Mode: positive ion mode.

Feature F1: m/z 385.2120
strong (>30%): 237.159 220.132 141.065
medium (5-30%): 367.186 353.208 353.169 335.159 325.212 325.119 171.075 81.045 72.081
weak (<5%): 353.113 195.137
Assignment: Best ion formula, uncertain: C22H29N2O4+. This scan alone may not settle the call. RT 301 s.
Peaks: m/z 72.081 C4H10N+ | m/z 81.045 C4H5N2+ | m/z 141.065 C6H9N2O2+ | m/z 171.075 C7H11N2O3+ | m/z 195.137 C12H19O2+ | m/z 220.132 C13H18NO2+ | m/z 237.159 C13H21N2O2+

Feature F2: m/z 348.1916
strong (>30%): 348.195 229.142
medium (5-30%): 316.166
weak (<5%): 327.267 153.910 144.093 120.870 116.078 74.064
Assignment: Candidate ion formulas, none certain: C18H26N3O4+ (51% of fragment height). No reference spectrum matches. RT 303 s.

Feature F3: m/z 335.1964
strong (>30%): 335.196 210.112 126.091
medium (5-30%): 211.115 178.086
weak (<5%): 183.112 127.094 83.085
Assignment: C18H27N2O4+; most likely C18H26N2O4 as [M+H]+. No structure assigned. RT 306 s.
Peaks: m/z 126.091 C7H12NO+ | m/z 178.086 C10H12NO2+ | m/z 183.112 C9H15N2O2+ | m/z 210.112 C11H16NO3+ | m/z 335.196 C18H27N2O4+ (precursor)

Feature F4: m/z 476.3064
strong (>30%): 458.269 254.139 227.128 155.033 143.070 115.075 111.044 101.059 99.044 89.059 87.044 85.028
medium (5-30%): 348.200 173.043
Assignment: C20H46NO11+; most likely C20H42O11 as [M+NH4]+. No structure assigned. This scan alone may not settle the call. RT 307 s.
Peaks: m/z 85.028 C4H5O2+ | m/z 87.044 C4H7O2+ | m/z 89.059 C4H9O2+ | m/z 99.044 C5H7O2+ | m/z 101.059 C5H9O2+ | m/z 111.044 C6H7O2+ | m/z 115.075 C6H11O2+ | m/z 143.070 C7H11O3+ | m/z 155.033 C7H7O4+ | m/z 173.043 C7H9O5+

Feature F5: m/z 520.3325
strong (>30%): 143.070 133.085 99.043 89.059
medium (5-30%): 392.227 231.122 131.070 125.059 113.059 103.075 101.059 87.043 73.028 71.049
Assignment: C22H50NO12+; most likely C22H46O12 as [M+NH4]+. No structure assigned. RT 315 s.
Peaks: m/z 71.049 C4H7O+ | m/z 73.028 C3H5O2+ | m/z 87.043 C4H7O2+ | m/z 89.059 C4H9O2+ | m/z 99.043 C5H7O2+ | m/z 101.059 C5H9O2+ | m/z 103.075 C5H11O2+ | m/z 113.059 C6H9O2+ | m/z 125.059 C7H9O2+ | m/z 131.070 C6H11O3+ | m/z 133.085 C6H13O3+ | m/z 143.070 C7H11O3+ | m/z 231.122 C11H19O5+
Structure candidates for C22H46O12 [M+NH4]+, most likely first: undecaethylene glycol, OCCOCCOCCOCCOCCOCCOCCOCCOCCOCCOCCO 10% | other 90%

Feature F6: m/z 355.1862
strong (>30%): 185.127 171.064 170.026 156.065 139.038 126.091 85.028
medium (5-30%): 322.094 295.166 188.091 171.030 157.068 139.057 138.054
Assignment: Best ion formula, uncertain: C17H27N2O6+. RT 317 s.
Peaks: m/z 85.028 C4H5O2+ | m/z 126.091 C7H12NO+ | m/z 138.054 C7H8NO2+ | m/z 139.038 C7H7O3+ | m/z 156.065 C7H10NO3+ | m/z 171.064 C8H11O4+ | m/z 185.127 C9H17N2O2+ | m/z 188.091 C8H14NO4+

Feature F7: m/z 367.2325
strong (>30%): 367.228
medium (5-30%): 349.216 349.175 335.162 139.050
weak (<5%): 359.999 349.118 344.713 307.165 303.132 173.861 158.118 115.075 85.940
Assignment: Fragments with one fitting formula: 139.050 C6H7N2O2+, 115.075 C6H11O2+. No formula scored well. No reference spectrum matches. RT 320 s.

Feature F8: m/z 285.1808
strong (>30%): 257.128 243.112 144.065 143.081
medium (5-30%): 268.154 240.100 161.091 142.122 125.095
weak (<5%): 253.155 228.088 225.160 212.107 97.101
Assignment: C14H25N2O4+; most likely C14H24N2O4 as [M+H]+. No structure assigned. Likely class: Carboxylic acids and derivatives. RT 322 s.
Peaks: m/z 97.101 C7H13+ | m/z 125.095 C8H13O+ | m/z 142.122 C8H16NO+ | m/z 143.081 C6H11N2O2+ | m/z 144.065 C6H10NO3+ | m/z 161.091 C6H13N2O3+ | m/z 268.154 C14H22NO4+
Structure candidates for C14H24N2O4 [M+H]+, most likely first: CCCCCC=CC(=O)NC(CCC(N)=O)C(=O)OC (in silico) 15% | CCCCCC=CC(=O)NC(CCCC(N)=O)C(=O)O (in silico) 4% | other 81%

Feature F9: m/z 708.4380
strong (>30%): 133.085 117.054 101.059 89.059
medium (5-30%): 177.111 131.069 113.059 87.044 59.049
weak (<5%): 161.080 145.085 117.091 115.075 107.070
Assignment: C31H66NO16+; most likely C31H62O16 as [M+NH4]+. No structure assigned. RT 326 s.
Peaks: m/z 59.049 C3H7O+ | m/z 87.044 C4H7O2+ | m/z 89.059 C4H9O2+ | m/z 101.059 C5H9O2+ | m/z 107.070 C4H11O3+ | m/z 113.059 C6H9O2+ | m/z 117.054 C5H9O3+ | m/z 131.069 C6H11O3+ | m/z 133.085 C6H13O3+ | m/z 145.085 C7H13O3+ | m/z 177.111 C8H17O4+
Structure candidates for C31H62O16 [M+NH4]+, most likely first: CCOC(=O)CCOCCOCCOCCOCCOCCOCCOCCOCCOCCOCCOCCOCCOCCO (in silico) 14% | OCCOCCOCCOCCOCCOCCOCCOCCOCCOCCOCCOCCOCCOCCOCC1CO1 4% | CCC(=O)OCCOCCOCCOCCOCCOCCOCCOCCOCCOCCOCCOCCOCCOCCO (in silico) 3% | other 79%

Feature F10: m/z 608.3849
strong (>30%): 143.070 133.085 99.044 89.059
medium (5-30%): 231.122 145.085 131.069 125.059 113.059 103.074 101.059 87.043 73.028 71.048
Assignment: C26H58NO14+; most likely C26H54O14 as [M+NH4]+. No structure assigned. RT 330 s.
Peaks: m/z 71.048 C4H7O+ | m/z 73.028 C3H5O2+ | m/z 87.043 C4H7O2+ | m/z 89.059 C4H9O2+ | m/z 99.044 C5H7O2+ | m/z 101.059 C5H9O2+ | m/z 103.074 C5H11O2+ | m/z 113.059 C6H9O2+ | m/z 125.059 C7H9O2+ | m/z 131.069 C6H11O3+ | m/z 133.085 C6H13O3+ | m/z 143.070 C7H11O3+ | m/z 145.085 C7H13O3+ | m/z 231.122 C11H19O5+
Structure candidates for C26H54O14 [M+NH4]+, most likely first: HO-PEG13-OH, OCCOCCOCCOCCOCCOCCOCCOCCOCCOCCOCCOCCOCCO 17% | other 83%

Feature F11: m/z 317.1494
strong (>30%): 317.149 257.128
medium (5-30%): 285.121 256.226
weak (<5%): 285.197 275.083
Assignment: C17H21N2O4+; most likely C17H20N2O4 as [M+H]+. No structure assigned. RT 335 s.
Peaks: m/z 257.128 C15H17N2O2+ | m/z 285.121 C16H17N2O3+ | m/z 317.149 C17H21N2O4+ (precursor)
Structure candidates for C17H20N2O4 [M+H]+, most likely first: CCC(C)C(NC(=O)c1cc(O)nc2ccccc12)C(=O)OC 10% | COC(=O)C(CC(C)C)NC(=O)c1cc(=O)[nH]c2ccccc12 4% | other 86%

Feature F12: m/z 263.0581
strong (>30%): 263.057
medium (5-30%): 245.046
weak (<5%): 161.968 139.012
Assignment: [M+H]+ of C13H11ClN2O2, probably Clonixin, Cc1c(Cl)cccc1Nc1ncccc1C(=O)O. RT 354 s.
Peaks: m/z 245.046 C13H10ClN2O+ | m/z 263.057 C13H12ClN2O2+ (precursor)
Structure candidates for C13H11ClN2O2 [M+H]+, most likely first: Clonixin, Cc1c(Cl)cccc1Nc1ncccc1C(=O)O 76% | other 24%

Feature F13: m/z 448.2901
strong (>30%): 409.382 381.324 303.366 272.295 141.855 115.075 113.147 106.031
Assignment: Best ion formula, uncertain: C20H43NNaO8+. Another ion of the same compound would help confirm this. RT 360 s.

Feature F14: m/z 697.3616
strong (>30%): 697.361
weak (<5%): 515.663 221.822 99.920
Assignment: Best ion formula, uncertain: C30H58NaO16+. Another ion of the same compound would help confirm this. RT 363 s.

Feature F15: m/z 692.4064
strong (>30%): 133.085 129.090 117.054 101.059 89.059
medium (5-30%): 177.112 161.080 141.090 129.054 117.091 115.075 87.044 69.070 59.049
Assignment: C30H62NO16+; most likely C30H58O16 as [M+NH4]+. No structure assigned. This scan alone may not settle the call. RT 365 s.
Peaks: m/z 59.049 C3H7O+ | m/z 69.070 C5H9+ | m/z 87.044 C4H7O2+ | m/z 89.059 C4H9O2+ | m/z 101.059 C5H9O2+ | m/z 115.075 C6H11O2+ | m/z 117.054 C5H9O3+ | m/z 117.091 C6H13O2+ | m/z 129.054 C6H9O3+ | m/z 129.090 C7H13O2+ | m/z 133.085 C6H13O3+ | m/z 141.090 C8H13O2+ | m/z 161.080 C7H13O4+ | m/z 177.112 C8H17O4+
Structure candidates for C30H58O16 [M+NH4]+, most likely first: COC(=O)CCOCCOCCOCCOCCOCCOCCOCCOCCOCCOCCOCCOCCC(=O)OC 13% | CCOC(=O)CCOCCOCCOCCOCCOCCOCCOCCOCCOCCOCCOCCOCC(=O)OC 11% | CCC(=O)OCCOCCOCCOCCOCCOCCOCCOCCOCCOCCOCCOCCOCC(=O)OC (in silico) 3% | other 73%

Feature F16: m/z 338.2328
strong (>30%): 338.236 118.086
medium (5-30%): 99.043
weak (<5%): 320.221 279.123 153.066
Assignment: Candidate ion formulas, none certain: C19H32NO4+ (54% of fragment height). If right, neutral C19H31NO4, [M+H]+. Assuming C19H32NO4+: fragments: 118.086 C5H12NO2+, 99.043 C5H7O2+. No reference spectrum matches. RT 373 s.

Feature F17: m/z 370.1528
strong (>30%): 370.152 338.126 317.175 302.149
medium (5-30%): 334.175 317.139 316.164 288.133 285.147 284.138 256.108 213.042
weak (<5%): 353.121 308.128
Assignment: Best ion formula, uncertain: C17H25ClN3O4+. RT 377 s.
Peaks: m/z 213.042 C9H10ClN2O2+ | m/z 256.108 C13H19ClNO2+ | m/z 284.138 C16H18N3O2+ | m/z 302.149 C16H20N3O3+ | m/z 316.164 C17H22N3O3+ | m/z 334.175 C17H24N3O4+ | m/z 338.126 C16H21ClN3O3+ | m/z 370.152 C17H25ClN3O4+ (precursor)

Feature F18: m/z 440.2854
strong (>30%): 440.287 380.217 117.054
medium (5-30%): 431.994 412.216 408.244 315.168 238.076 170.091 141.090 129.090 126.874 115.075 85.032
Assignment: Fragments with one fitting formula: 141.090 C8H13O2+, 117.054 C5H9O3+, 115.075 C6H11O2+. No formula scored well. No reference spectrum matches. RT 381 s.

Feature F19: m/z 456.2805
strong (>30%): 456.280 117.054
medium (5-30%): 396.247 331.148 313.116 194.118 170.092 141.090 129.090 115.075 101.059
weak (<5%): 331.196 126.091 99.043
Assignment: Best ion formula, uncertain: C20H42NO10+. Another ion of the same compound would help confirm this. RT 388 s.
Peaks: m/z 99.043 C5H7O2+ | m/z 101.059 C5H9O2+ | m/z 115.075 C6H11O2+ | m/z 117.054 C5H9O3+ | m/z 126.091 C7H12NO+ | m/z 129.090 C7H13O2+ | m/z 141.090 C8H13O2+ | m/z 456.280 C20H42NO10+ (precursor)

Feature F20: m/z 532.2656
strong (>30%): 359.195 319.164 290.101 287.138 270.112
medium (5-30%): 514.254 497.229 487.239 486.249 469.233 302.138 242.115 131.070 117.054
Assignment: Neutral losses: H2O to 514.254. Fragments with one fitting formula: 117.054 C5H9O3+. Candidate ion formulas, none certain: C27H38N3O8+ (87% of fragment height). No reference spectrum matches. RT 389 s.

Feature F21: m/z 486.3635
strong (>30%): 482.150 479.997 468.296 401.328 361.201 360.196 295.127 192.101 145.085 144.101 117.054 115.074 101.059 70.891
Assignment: Composition C23H52NO9+; not identified further. This scan alone may not settle the call. RT 395 s.

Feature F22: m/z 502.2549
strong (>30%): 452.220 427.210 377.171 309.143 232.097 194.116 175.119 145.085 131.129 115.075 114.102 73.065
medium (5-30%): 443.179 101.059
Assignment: Neutral losses: C3H9N to 443.179. Fragments with one fitting formula: 145.085 C7H13O3+, 131.129 C5H15N4+, 101.059 C5H9O2+, 73.065 C4H9O+. Candidate ion formulas, none certain: C26H36N3O7+ (84% of fragment height). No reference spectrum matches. RT 395 s.

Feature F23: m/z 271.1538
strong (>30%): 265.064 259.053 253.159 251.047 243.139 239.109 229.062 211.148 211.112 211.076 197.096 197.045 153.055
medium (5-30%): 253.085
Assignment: Best ion formula, uncertain: C14H23O5+. Another ion of the same compound would help confirm this. RT 397 s.

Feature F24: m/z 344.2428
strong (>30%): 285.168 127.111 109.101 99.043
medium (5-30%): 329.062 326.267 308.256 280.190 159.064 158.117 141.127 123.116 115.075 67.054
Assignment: Neutral losses: C3H9N to 285.168. Candidate ion formulas, none certain: C18H34NO5+ (80% of fragment height). Assuming C18H34NO5+: fragment formulas: 285.168 C15H25O5+, 280.190 C16H26NO3+, 159.064 C7H11O4+, 158.117 C8H16NO2+, 141.127 C9H17O+, 127.111 C8H15O+, 123.116 C9H15+, 115.075 C6H11O2+, 109.101 C8H13+, 99.043 C5H7O2+, 67.054 C5H7+. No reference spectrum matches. RT 401 s.

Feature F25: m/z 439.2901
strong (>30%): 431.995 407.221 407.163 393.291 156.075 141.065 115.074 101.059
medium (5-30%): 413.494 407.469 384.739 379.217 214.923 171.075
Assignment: Best ion formula, uncertain: C21H43O9+. Another ion of the same compound would help confirm this. RT 405 s.

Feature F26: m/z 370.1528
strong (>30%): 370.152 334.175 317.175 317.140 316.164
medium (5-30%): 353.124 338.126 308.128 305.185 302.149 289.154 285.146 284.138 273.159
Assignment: Best ion formula, uncertain: C17H25ClN3O4+. RT 406 s.
Peaks: m/z 273.159 C16H21N2O2+ | m/z 284.138 C16H18N3O2+ | m/z 289.154 C16H21N2O3+ | m/z 305.185 C17H25N2O3+ | m/z 308.128 C16H21ClN2O2+• | m/z 316.164 C17H22N3O3+ | m/z 334.175 C17H24N3O4+ | m/z 338.126 C16H21ClN3O3+ | m/z 353.124 C17H22ClN2O4+ | m/z 370.152 C17H25ClN3O4+ (precursor)

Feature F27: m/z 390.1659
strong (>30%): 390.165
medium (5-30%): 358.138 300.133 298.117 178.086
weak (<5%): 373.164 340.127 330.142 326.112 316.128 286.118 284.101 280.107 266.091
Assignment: Best ion formula, uncertain: C19H24N3O6+. RT 408 s.
Peaks: m/z 178.086 C10H12NO2+ | m/z 280.107 C16H14N3O2+ | m/z 284.101 C15H14N3O3+ | m/z 286.118 C15H16N3O3+ | m/z 298.117 C16H16N3O3+ | m/z 300.133 C16H18N3O3+ | m/z 316.128 C16H18N3O4+ | m/z 326.112 C17H16N3O4+ | m/z 330.142 C17H20N3O4+ | m/z 340.127 C18H18N3O4+ | m/z 358.138 C18H20N3O5+ | m/z 390.165 C19H24N3O6+ (precursor)

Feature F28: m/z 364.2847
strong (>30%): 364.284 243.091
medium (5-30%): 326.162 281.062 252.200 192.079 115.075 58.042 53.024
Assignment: Composition C22H38NO3+; not identified further. This scan alone may not settle the call. RT 412 s.

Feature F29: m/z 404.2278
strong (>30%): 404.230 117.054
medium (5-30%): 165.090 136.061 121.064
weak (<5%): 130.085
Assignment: Candidate ion formulas, none certain: C19H34NO8+ (88% of fragment height). Assuming C19H34NO8+: fragments: 165.090 C10H13O2+, 121.064 C8H9O+, 117.054 C5H9O3+. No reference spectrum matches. RT 418 s.

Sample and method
Source given for the study: environmental samples
Mass spectrometer: LTQ Orbitrap Elite
Material: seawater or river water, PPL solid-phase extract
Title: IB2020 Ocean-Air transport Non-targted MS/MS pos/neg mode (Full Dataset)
